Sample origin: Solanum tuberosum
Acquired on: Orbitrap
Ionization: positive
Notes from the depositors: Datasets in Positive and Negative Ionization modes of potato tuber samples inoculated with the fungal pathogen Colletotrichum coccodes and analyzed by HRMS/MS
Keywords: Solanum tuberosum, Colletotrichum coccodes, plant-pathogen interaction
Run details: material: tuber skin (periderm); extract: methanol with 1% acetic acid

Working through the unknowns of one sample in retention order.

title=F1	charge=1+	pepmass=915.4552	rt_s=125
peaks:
  253.1952, 100 [C19H25+]
  85.0292, 34 [C4H5O2+]
  753.4058, 34 [C39H61O14+]
  157.1012, 26 [C12H13+]
  397.3103, 22 [C27H41O2+]
  69.0708, 19 [C5H9+]
  147.1171, 19 [C11H15+]
  141.0184, 17 [C6H5O4+]
  97.0289, 13 [C5H5O2+]
  159.1172, 12 [C12H15+]
Assignment: Ion formula probably C45H71O19+. Estimated probability 0.77.

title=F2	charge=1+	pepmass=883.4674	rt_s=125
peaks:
  883.4685, 100 [C45H71O17+ precursor]
  85.0292, 87 [C4H5O2+]
  71.0500, 57 [C4H7O+]
  129.0549, 20 [C6H9O3+]
  125.0965, 18 [C8H13O+]
  411.2901, 14 [C27H39O3+]
  865.4591, 8 [C45H69O16+]
  111.0443, 8 [C6H7O2+]
  81.0707, 8 [C6H9+]
  107.0863, 7 [C8H11+]
Assignment: Ion formula probably C45H71O17+. Another ion of the same compound would help confirm this. Estimated probability 0.54.

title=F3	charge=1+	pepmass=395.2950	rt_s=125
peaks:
  395.2939, 100 [C27H39O2+ precursor]
  213.1644, 16 [C16H21+]
  157.1011, 12 [C12H13+]
  95.0861, 9 [C7H11+]
  159.1170, 9 [C12H15+]
  131.0858, 8 [C10H11+]
  251.1781, 6
  269.1884, 6
  335.1083, 6
  121.1021, 6 [C9H13+]
Assignment: Ion formula probably C27H39O2+. Estimated probability 0.69.
Structure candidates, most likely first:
0.28 C=C(C)CCC1=C(C)C2C(CC3C4CC=C5CC(=O)CCC5(C)C4CCC32C)O1 as [M+H]+
0.12 Calcipotriol, C=C1C(=CC=C2CCCC3(C)C2CCC3C(C)C=CC(O)C2CC2)CC(O)CC1O as [M+H-H2O]+
0.06 Ruscogenin, CC1CCC2(OC1)OC1CC3C4CC=C5CC(O)CC(O)C5(C)C4CCC3(C)C1C2C as [M+H-2H2O]+
0.03 CC1CCC2(OC1)OC1CC3C4CC=C5C=C(O)CCC5(C)C4CCC3(C)C1C2C as [M+H-H2O]+
0.51 not listed

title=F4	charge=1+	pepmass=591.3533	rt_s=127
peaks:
  591.3528, 100 [C33H51O9+ precursor]
  573.3442, 19 [C33H49O8+]
  85.0292, 15 [C4H5O2+]
  125.0964, 15 [C8H13O+]
  69.0343, 7 [C4H5O+]
  81.0706, 6 [C6H9+]
  97.0290, 6 [C5H5O2+]
  85.0655, 6 [C5H9O+]
  393.2806, 6 [C27H37O2+]
  295.2062, 6 [C21H27O+]
Assignment: Ion C33H51O9+, likely [M+H]+ of C33H50O9; structure open. Estimated probability 0.89.

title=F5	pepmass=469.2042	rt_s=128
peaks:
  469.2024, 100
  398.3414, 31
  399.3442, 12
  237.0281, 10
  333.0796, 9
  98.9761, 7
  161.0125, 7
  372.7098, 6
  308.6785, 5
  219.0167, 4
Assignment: Composition C21H34NaO10+; not identified further. Another ion of the same compound would help confirm this.

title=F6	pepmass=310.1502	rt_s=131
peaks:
  85.0291, 100 [C4H5O2+]
  293.1232, 49 [C12H21O8+]
  71.0500, 39 [C4H7O+]
  129.0548, 30 [C6H9O3+]
  83.0499, 20 [C5H7O+]
  111.0444, 19 [C6H7O2+]
  153.0546, 16 [C8H9O3+]
  147.0651, 15 [C6H11O4+]
  275.1121, 14 [C12H19O7+]
  292.2270, 13
Assignment: Ion formula probably C12H24NO8+. Another ion of the same compound would help confirm this. Estimated probability 0.66.

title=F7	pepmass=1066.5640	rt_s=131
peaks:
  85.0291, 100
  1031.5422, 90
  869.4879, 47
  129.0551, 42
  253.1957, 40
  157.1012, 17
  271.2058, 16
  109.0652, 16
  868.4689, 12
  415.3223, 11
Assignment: Ion formula probably C51H86NO22+. What was isolated is the M+2 isotope of that ion. Estimated probability 0.72.

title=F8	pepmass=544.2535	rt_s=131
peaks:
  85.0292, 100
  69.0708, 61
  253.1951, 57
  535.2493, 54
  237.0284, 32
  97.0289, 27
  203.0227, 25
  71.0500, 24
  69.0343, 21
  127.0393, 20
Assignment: Formula candidates: C29H38NO9+, score 0.54. Under C29H38NO9+: peaks explained: 253.1951 C19H25+, 127.0393 C6H7O3+, 97.0289 C5H5O2+, 85.0292 C4H5O2+, 71.0500 C4H7O+, 69.0708 C5H9+, 69.0343 C4H5O+.

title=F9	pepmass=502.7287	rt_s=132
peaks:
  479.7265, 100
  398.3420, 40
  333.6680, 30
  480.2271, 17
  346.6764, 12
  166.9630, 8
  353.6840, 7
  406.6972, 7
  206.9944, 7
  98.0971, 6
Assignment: Reads as inorganic or metal-containing ion. Estimated probability 0.80.

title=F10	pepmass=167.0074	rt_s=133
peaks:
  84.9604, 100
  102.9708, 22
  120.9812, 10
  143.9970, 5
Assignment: Reads as inorganic or metal-containing ion. Estimated probability 0.80.

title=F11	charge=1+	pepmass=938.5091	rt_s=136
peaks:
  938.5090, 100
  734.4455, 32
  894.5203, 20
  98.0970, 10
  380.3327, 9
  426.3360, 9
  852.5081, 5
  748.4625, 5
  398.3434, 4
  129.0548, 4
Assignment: Losses from the precursor: CO2 to 894.5203, C3H2O3 to 852.5081. Fragments with one fitting formula: 98.0970 C6H12N+.

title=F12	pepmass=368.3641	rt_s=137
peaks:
  100.1127, 100 [C6H14N+]
  368.3641, 63 [C22H46N3O+ precursor]
  232.0143, 4
Assignment: Ion formula probably C22H46N3O+. A better scan would help confirm this. Estimated probability 0.73.
Structure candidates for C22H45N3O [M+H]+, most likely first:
0.13 C=CCCCCCCCC(=O)N(CCCCN(C)C)CCCCN(C)C (in silico)
0.87 not listed

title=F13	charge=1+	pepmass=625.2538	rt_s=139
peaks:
  121.0651, 100 [C8H9O+]
  488.1703, 59 [C28H26NO7+]
  201.0546, 59 [C12H9O3+]
  323.0914, 17 [C19H15O5+]
  265.0862, 9 [C17H13O3+]
  460.1761, 8 [C27H26NO6+]
  93.0705, 8 [C7H9+]
  364.1172, 8 [C21H18NO5+]
  282.0880, 7
  244.0610, 7 [C13H10NO4+]
Assignment: Tentatively Cannabisin D, COc1cc(C2c3cc(O)c(OC)cc3C=C(C(=O)NCCc3ccc(O)cc3)C2C(=O)NCCc2ccc(O)cc2)ccc1O or a related isomer (C36H36N2O8, [M+H]+). Estimated probability 0.52.
Structure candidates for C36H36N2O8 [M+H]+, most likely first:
0.32 Cannabisin D, COc1cc(C2c3cc(O)c(OC)cc3C=C(C(=O)NCCc3ccc(O)cc3)C2C(=O)NCCc2ccc(O)cc2)ccc1O
0.08 COc1cc(C2c3cc(O)c(OC)cc3C(=CC(=O)NCCc3ccc(O)cc3)C2C(=O)NCCc2ccc(O)cc2)ccc1O
0.06 Grossamide or its isomer, COc1cc(C2Oc3c(OC)cc(C=CC(=O)NCCc4ccc(O)cc4)cc3C2C(=O)NCCc2ccc(O)cc2)ccc1O
0.03 Heliotropamide, COc1cc(C=C2C(=O)N(CCc3ccc(O)cc3)C(c3ccc(O)c(OC)c3)C2C(=O)NCCc2ccc(O)cc2)ccc1O
0.03 COc1cc(C=C(C(=O)NCCc2ccc(O)cc2)C(=Cc2ccc(O)c(OC)c2)C(=O)NCCc2ccc(O)cc2)ccc1O
0.48 not listed

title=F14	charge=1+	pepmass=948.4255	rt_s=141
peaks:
  188.0708, 100 [C11H10NO2+]
  120.0811, 95 [C8H10N+]
  205.0973, 64 [C11H13N2O2+]
  130.0653, 53 [C9H8N+]
  136.0759, 52 [C8H10NO+]
  257.1284, 46 [C15H17N2O2+]
  560.2513, 32
  159.0919, 30 [C10H11N2+]
  229.1337, 26 [C14H17N2O+]
  302.1500, 23 [C16H20N3O3+]
Assignment: Ion C49H58N9O11+, likely [M+H]+ of C49H57N9O11; structure open. Estimated probability 0.89.

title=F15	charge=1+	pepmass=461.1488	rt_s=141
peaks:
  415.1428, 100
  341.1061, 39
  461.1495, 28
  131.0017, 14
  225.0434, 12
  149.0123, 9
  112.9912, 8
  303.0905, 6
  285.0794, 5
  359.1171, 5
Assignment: Losses from the precursor: CH2O2 to 415.1428. Formula candidates: C21H25N4O6S+, score 0.44.

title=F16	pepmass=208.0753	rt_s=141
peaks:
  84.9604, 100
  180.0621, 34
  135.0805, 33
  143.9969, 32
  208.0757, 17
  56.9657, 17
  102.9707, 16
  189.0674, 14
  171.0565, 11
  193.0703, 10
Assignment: Probably not a sample metabolite as such: calcium adduct ion, CaC8H17O2Na+. Estimated probability 0.62.

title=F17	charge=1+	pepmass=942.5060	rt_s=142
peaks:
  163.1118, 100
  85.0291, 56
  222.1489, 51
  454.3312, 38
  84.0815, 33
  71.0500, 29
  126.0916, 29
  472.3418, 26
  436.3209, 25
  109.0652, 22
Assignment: Fragments with one fitting formula: 126.0916 C7H12NO+, 109.0652 C7H9O+, 85.0291 C4H5O2+, 84.0815 C5H10N+, 71.0500 C4H7O+. Possible markers: 84.0815 (lysine or pipecolate immonium).

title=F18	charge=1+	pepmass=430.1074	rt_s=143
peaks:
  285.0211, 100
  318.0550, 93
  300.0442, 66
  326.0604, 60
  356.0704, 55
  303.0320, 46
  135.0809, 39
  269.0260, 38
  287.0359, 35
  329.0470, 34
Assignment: Fragments with one fitting formula: 135.0809 C9H11O+. Formula candidates: C20H20N3O6S+, score 0.39; C22H22Cl2N3O2+, score 0.14.

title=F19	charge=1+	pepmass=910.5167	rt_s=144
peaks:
  910.5155, 100 [C47H76NO16+ precursor]
  114.0918, 20 [C6H12NO+]
  253.1948, 19 [C19H25+]
  85.0291, 18 [C4H5O2+]
  456.3468, 16 [C29H46NO3+]
  271.2057, 14 [C19H27O+]
  98.0970, 12 [C6H12N+]
  71.0500, 10 [C4H7O+]
  398.3422, 6 [C27H44NO+]
  129.0546, 5 [C6H9O3+]
Assignment: Ion C47H76NO16+, likely [M+H]+ of C47H75NO16; structure open. Estimated probability 0.86.
Structure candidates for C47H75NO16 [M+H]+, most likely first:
0.25 CC(=O)OC1CC(C)CN2C3CC4C5CC=C6CC(OC7OC(CO)C(OC8OC(C)C(O)C(O)C8O)C(O)C7OC7OC(C)C(O)C(O)C7O)CCC6(C)C5CCC4(C)C3C(C)C12
0.11 CC(=O)N1CC(C)CCC12OC1CC3C4CC=C5CC(OC6OC(CO)C(OC7OC(C)C(O)C(O)C7O)C(O)C6OC6OC(C)C(O)C(O)C6O)CCC5(C)C4CCC3(C)C1C2C (in silico)
0.64 not listed

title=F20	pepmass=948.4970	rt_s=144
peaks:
  948.4933, 100 [C47H75NNaO17+ precursor]
  188.0707, 51 [C11H10NO2+]
  120.0811, 50 [C8H10N+]
  205.0973, 35
  136.0758, 31 [C8H10NO+]
  130.0653, 25 [C9H8N+]
  257.1287, 22
  560.2498, 17
  159.0918, 16
  229.1334, 15
Assignment: Ion C47H75NNaO17+, likely [M+Na]+ of C47H75NO17; structure open. Another ion of the same compound would help confirm this. Estimated probability 0.74.

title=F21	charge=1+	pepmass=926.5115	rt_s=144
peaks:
  163.1118, 100 [C11H15O+]
  222.1490, 54 [C13H20NO2+]
  84.0815, 35 [C5H10N+]
  436.3210, 29 [C29H42NO2+]
  126.0915, 25 [C7H12NO+]
  85.0292, 23 [C4H5O2+]
  109.0652, 20 [C7H9O+]
  454.3315, 19 [C29H44NO3+]
  71.0500, 15 [C4H7O+]
  145.1013, 14 [C11H13+]
Assignment: Ion C47H76NO17+, likely [M+H]+ of C47H75NO17; structure open. Estimated probability 0.82.

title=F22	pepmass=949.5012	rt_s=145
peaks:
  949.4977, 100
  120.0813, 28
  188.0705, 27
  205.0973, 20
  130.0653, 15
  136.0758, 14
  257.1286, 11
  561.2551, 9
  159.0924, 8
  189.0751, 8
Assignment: Fragments with one fitting formula: 159.0924 C10H11N2+, 130.0653 C9H8N+, 120.0813 C8H10N+. Possible markers: 159.0924 (tryptophan immonium), 130.0653 (indole methylene), 120.0813 (phenylalanine immonium).

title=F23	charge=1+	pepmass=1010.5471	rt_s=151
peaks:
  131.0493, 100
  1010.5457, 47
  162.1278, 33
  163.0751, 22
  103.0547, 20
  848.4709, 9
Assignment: Fragments with one fitting formula: 162.1278 C11H16N+, 103.0547 C8H7+.

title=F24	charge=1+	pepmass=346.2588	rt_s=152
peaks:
  173.1173, 100 [C9H17O3+]
  109.1016, 43 [C8H13+]
  67.0551, 27 [C5H7+]
  275.2006, 23 [C18H27O2+]
  155.1065, 17 [C9H15O2+]
  107.0859, 17 [C8H11+]
  95.0860, 13 [C7H11+]
  125.0962, 11 [C8H13O+]
  189.1127, 10 [C9H17O4+]
  119.0859, 8 [C9H11+]
Assignment: Ion C18H36NO5+, likely [M+NH4]+ of C18H32O5; structure open. Class: Fatty Acyls. Estimated probability 0.86.

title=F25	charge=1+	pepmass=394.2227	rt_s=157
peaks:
  209.1170, 100 [C12H17O3+]
  135.0805, 73 [C9H11O+]
  394.2252, 5 [C21H32NO6+ precursor]
  105.9203, 4
Assignment: Likely Bisphenol A bis(2,3-dihydroxypropyl) ether, CC(C)(c1ccc(OCC(O)CO)cc1)c1ccc(OCC(O)CO)cc1 (C21H28O6, [M+NH4]+). Estimated probability 0.79.
Structure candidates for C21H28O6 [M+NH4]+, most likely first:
0.79 Bisphenol A bis(2,3-dihydroxypropyl) ether, CC(C)(c1ccc(OCC(O)CO)cc1)c1ccc(OCC(O)CO)cc1
0.05 CC(C)(c1ccc(OCCOCO)cc1)c1ccc(OCCOCO)cc1
0.16 not listed

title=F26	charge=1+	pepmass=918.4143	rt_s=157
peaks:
  120.0810, 100 [C8H10N+]
  188.0705, 95 [C11H10NO2+]
  130.0652, 92 [C9H8N+]
  257.1282, 63 [C15H17N2O2+]
  205.0972, 57 [C11H13N2O2+]
  159.0916, 55 [C10H11N2+]
  546.2343, 41
  229.1336, 24 [C14H17N2O+]
  146.0600, 21 [C9H8NO+]
  285.1231, 19 [C16H17N2O3+]
Assignment: Ion C48H56N9O10+, likely [M+H]+ of C48H55N9O10; structure open. Estimated probability 0.75.

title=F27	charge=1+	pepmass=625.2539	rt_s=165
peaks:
  325.1066, 100 [C19H17O5+]
  351.0854, 71 [C20H15O6+]
  121.0649, 55 [C8H9O+]
  307.0959, 51 [C19H15O4+]
  625.2546, 47 [C36H37N2O8+ precursor]
  462.1916, 41 [C27H28NO6+]
  293.0803, 41 [C18H13O4+]
  308.0669, 30 [C18H12O5+•]
  201.0542, 26 [C12H9O3+]
  265.0854, 20 [C17H13O3+]
Assignment: Likely Grossamide or its isomer, COc1cc(C2Oc3c(OC)cc(C=CC(=O)NCCc4ccc(O)cc4)cc3C2C(=O)NCCc2ccc(O)cc2)ccc1O or a close isomer (C36H36N2O8, [M+H]+). Class: 2-arylbenzofuran flavonoids. Estimated probability 0.85.
Structure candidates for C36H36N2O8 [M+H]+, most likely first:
0.36 Grossamide or its isomer, COc1cc(C2Oc3c(OC)cc(C=CC(=O)NCCc4ccc(O)cc4)cc3C2C(=O)NCCc2ccc(O)cc2)ccc1O
0.05 COc1cc(C=C(C(=O)NCCc2ccc(O)cc2)C(=Cc2ccc(O)c(OC)c2)C(=O)NCCc2ccc(O)cc2)ccc1O
0.03 COc1cc(O)cc(C2Oc3c(OC)cc(C=CC(=O)NCCc4ccc(O)cc4)cc3C2C(=O)NCCc2ccc(O)cc2)c1
0.56 not listed

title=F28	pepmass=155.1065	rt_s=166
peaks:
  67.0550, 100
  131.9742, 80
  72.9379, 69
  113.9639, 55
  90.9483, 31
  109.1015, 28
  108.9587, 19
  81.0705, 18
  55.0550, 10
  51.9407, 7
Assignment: Ion C9H15O2+, likely [M+H]+ of C9H14O2; structure open. Some main peaks are unassigned, so the spectrum may be mixed.

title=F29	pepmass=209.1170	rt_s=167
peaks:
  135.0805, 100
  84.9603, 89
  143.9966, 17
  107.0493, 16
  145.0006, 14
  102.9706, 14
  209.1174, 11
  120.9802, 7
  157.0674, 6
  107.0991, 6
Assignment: Composition C12H17O3+; not identified further. Possibly formed in the source. Some main peaks are unassigned, so the spectrum may be mixed.

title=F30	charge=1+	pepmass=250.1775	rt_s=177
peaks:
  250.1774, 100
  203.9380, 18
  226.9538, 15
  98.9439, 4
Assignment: Composition C13H25NNaO2+; not identified further. Another ion of the same compound would help confirm this.

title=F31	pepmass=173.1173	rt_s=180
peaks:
  109.1015, 100 [C8H13+]
  67.0551, 93 [C5H7+]
  150.0142, 61
  122.0194, 41
  81.0706, 11 [C6H9+]
  173.1173, 11 [C9H17O3+ precursor]
  149.9798, 11
  99.0038, 10
  83.0861, 9 [C6H11+]
  148.9771, 8
Assignment: Ion C9H17O3+, likely [M+H]+ of C9H16O3; structure open. Estimated probability 0.86.

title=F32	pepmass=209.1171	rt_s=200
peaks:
  135.0805, 100 [C9H11O+]
  84.9604, 35
  107.0495, 18 [C7H7O+]
  209.1176, 14 [C12H17O3+ precursor]
  143.9969, 10
  102.9708, 9
  85.9637, 7
  120.9809, 6
  145.0003, 4
Assignment: Ion formula probably C12H17O3+. The call may need more than this one scan. Estimated probability 0.84.

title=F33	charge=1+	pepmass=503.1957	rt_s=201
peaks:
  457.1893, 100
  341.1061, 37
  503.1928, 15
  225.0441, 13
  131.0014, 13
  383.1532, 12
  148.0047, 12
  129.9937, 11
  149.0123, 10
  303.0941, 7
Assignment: Losses from the precursor: CH2O2 to 457.1893.

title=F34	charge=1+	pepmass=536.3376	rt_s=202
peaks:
  184.0741, 100 [C5H15NO4P+]
  104.1079, 64 [C5H14NO+]
  518.3274, 36 [C26H49NO7P+]
  86.0976, 31
  125.0006, 8 [C2H6O4P+]
  60.0819, 6
  166.7927, 4
  295.3460, 4
Assignment: Tentatively the lipid LPC 18:2;O (C26H50NO8P, [M+H]+). Estimated probability 0.95.
